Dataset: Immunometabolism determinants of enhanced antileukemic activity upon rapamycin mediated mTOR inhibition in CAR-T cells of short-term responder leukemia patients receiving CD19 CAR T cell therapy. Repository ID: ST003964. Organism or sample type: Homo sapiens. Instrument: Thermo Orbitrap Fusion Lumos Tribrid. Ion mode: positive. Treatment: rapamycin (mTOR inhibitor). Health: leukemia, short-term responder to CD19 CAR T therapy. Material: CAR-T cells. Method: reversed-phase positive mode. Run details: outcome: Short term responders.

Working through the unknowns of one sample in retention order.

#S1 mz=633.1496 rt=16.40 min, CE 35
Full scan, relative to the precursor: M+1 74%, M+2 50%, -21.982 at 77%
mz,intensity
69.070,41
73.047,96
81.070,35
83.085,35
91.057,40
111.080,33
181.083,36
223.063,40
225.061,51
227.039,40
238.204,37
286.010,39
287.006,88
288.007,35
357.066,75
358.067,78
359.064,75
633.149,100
By mass alone: 111.080 C7H11O+, 83.085 C6H11+, 81.070 C6H9+, 69.070 C5H9+. Formula: undetermined. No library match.

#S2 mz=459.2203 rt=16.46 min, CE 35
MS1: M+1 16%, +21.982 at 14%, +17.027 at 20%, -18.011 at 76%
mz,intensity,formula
83.085,18,C6H11+
95.085,30,C7H11+
97.065,22,C6H9O+
109.101,61,C8H13+
123.041,100,C5H8NaO2+
123.080,38,C8H11O+
123.117,29,C9H15+
137.057,51,C6H10NaO2+
181.083,38,C8H14NaO3+
183.063,30,C7H12NaO4+
195.099,20,C9H16NaO3+
197.078,53,C8H14NaO4+
211.094,18,C9H16NaO4+
253.141,17,C12H22NaO4+
255.120,31,C11H20NaO5+
269.136,19,C12H22NaO5+
291.114,32,
347.140,22,
C20H36NaO10+; most likely C20H36O10 as [M+Na]+. No structure assigned.

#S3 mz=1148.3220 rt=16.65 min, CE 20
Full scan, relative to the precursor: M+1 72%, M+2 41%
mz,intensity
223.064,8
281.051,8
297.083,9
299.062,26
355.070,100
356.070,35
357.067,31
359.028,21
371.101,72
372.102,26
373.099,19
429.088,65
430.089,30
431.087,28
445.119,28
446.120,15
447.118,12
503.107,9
Reads as siloxane background ion.

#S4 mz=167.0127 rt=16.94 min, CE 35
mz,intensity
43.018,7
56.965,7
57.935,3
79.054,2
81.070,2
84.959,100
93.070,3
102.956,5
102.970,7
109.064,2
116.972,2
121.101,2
Likely calcium adduct ion: CaC5H7N2O2+.

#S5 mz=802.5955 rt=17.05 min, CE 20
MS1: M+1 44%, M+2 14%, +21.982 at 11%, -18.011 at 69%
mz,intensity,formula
184.073,100,C5H15NO4P+
784.583,39,C44H83NO8P+ (loss of H2O)
785.587,6,
C44H85NO9P+; most likely C44H84NO9P as [M+H]+. No structure assigned. Class: Glycerophospholipids.

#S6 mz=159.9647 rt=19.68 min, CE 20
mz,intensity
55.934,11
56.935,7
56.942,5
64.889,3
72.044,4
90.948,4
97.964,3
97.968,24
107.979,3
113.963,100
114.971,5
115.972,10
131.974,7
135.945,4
Reads as inorganic or metal-containing ion. The spectrum may be mixed.

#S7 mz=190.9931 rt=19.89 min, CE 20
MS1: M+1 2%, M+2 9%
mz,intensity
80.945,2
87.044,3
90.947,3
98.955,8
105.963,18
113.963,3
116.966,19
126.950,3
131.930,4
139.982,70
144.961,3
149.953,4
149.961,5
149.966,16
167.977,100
Reads as inorganic or metal-containing ion.
